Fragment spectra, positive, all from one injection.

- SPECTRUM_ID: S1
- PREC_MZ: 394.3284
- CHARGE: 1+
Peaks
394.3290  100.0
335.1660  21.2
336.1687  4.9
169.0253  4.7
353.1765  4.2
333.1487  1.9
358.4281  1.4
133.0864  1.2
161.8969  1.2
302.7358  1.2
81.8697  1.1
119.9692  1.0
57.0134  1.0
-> Composition C22H45NNaO3+; not identified further. Another ion of the same compound would help confirm this. RT 396 s.

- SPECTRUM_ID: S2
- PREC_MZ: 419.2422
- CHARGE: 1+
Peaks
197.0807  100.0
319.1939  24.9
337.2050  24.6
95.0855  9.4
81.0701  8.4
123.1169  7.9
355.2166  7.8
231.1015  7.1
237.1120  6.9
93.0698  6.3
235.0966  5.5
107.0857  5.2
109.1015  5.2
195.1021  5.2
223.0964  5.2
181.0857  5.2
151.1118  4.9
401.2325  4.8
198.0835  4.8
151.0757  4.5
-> Likely formula C24H34O6 ([M+H]+, ion C24H35O6+). Class: Prenol lipids. (p = 0.81). RT 397 s.
Chance of each structure for C24H34O6 [M+H]+: COC1=C(OC)C(=O)C(CC=C(C)CCC=C(C)CCCC(C)C(=O)O)=C(C)C1=O (in silico) 0.11; none of these 0.89
Fragment ions: 401.2325: C24H33O5+; 237.1120: C13H17O4+; 235.0966: C13H15O4+; 231.1015: C14H15O3+; 223.0964: C12H15O4+; 197.0807: C10H13O4+; 195.1021: C11H15O3+; 181.0857: C10H13O3+; 151.1118: C10H15O+; 151.0757: C9H11O2+; 123.1169: C9H15+; 109.1015: C8H13+; 107.0857: C8H11+; 95.0855: C7H11+; 93.0698: C7H9+; 81.0701: C6H9+

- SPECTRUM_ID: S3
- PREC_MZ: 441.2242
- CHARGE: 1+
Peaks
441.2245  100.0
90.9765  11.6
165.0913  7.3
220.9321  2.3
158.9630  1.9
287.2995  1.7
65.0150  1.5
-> Ion formula probably C24H34NaO6+. A better scan would help confirm this. RT 397 s.

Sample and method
Source: Mus musculus
Acquired on: Q Exactive
Preparation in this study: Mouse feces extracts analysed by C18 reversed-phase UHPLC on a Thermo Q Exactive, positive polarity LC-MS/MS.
Sample: material: feces; medium: high-fat diet
Project: SEED - Fpr1
Tags: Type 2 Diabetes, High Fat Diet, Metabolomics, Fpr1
